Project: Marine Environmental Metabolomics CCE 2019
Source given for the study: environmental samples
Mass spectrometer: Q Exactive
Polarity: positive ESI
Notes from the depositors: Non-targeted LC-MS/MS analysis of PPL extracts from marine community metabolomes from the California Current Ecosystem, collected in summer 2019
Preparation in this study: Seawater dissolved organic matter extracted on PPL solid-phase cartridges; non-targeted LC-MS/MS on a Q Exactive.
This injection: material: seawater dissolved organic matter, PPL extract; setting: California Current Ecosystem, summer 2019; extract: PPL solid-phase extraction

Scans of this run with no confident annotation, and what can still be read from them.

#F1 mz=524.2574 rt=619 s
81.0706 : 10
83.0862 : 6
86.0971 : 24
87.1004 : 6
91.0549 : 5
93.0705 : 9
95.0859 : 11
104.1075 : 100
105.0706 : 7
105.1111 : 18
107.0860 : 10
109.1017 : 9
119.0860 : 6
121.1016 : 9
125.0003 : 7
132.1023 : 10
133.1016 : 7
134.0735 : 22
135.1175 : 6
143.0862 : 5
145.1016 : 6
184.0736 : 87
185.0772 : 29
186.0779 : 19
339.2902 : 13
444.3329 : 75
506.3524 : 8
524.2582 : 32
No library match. No formula scored well. Fragments with one fitting formula: 143.0862 C11H11+, 135.1175 C10H15+, 132.1023 C6H14NO2+, 121.1016 C9H13+, 119.0860 C9H11+, 109.1017 C8H13+, 107.0860 C8H11+, 105.0706 C8H9+, 104.1075 C5H14NO+, 95.0859 C7H11+, 93.0705 C7H9+, 91.0549 C7H7+, 86.0971 C5H12N+, 83.0862 C6H11+, 81.0706 C6H9+. Commonly read as 104.1075 (choline), though other structures fit.

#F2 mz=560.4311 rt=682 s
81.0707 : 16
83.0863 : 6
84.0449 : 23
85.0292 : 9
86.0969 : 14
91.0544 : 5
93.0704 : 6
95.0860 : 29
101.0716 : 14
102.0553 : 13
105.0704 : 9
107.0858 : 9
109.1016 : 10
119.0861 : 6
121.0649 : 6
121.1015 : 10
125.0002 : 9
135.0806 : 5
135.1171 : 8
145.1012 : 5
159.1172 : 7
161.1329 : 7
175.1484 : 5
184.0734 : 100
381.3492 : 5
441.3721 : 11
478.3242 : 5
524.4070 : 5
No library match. No formula scored well. Fragments with one fitting formula: 161.1329 C12H17+, 159.1172 C12H15+, 135.1171 C10H15+, 121.1015 C9H13+, 121.0649 C8H9O+, 119.0861 C9H11+, 109.1016 C8H13+, 107.0858 C8H11+, 105.0704 C8H9+, 102.0553 C4H8NO2+, 101.0716 C4H9N2O+, 95.0860 C7H11+, 93.0704 C7H9+, 91.0544 C7H7+, 86.0969 C5H12N+, 85.0292 C4H5O2+, 84.0449 C4H6NO+, 83.0863 C6H11+, 81.0707 C6H9+. Commonly read as 84.0449 (glutamate or glutamine fragment), though other structures fit.

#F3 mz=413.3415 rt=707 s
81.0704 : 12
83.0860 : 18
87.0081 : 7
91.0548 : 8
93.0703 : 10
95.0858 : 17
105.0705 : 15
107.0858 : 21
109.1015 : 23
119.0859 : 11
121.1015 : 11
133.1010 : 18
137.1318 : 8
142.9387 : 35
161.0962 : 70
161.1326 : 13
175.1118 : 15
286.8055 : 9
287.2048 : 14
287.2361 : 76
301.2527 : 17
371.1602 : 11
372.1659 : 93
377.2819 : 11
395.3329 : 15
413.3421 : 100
C28H45O2+; most likely C28H44O2 as [M+H]+. No structure assigned. Class: Steroids and steroid derivatives.
Possible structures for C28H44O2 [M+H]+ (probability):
- 1alpha-hydroxyvitamin D2, C=C1C(=CC=C2CCCC3(C)C2CCC3C(C)C=CC(C)C(C)C)CC(O)CC1O 32%
- zymosterol intermediate 1b, CC(C)=CCCC(C)C1CCC2C3=C(CCC21C)C1(C)CCC(O)C(C=O)C1CC3 10%
- 25-hydroxyvitamin D2, C=C1CCC(O)CC1=CC=C1CCCC2(C)C1CCC2C(C)C=CC(C)C(C)(C)O 9%
- not listed 49%
Assigned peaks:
- 413.3421 = C28H45O2+ (precursor)
- 395.3329 = C28H43O+
- 175.1118 = C12H15O+
- 161.1326 = C12H17+
- 161.0962 = C11H13O+
- 121.1015 = C9H13+
- 119.0859 = C9H11+
- 109.1015 = C8H13+
- 107.0858 = C8H11+
- 105.0705 = C8H9+
- 95.0858 = C7H11+
- 93.0703 = C7H9+
- 91.0548 = C7H7+
- 83.0860 = C6H11+
- 81.0704 = C6H9+

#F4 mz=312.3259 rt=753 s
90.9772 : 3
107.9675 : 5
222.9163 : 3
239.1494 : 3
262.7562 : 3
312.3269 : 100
Tentative composition C20H42NO+.
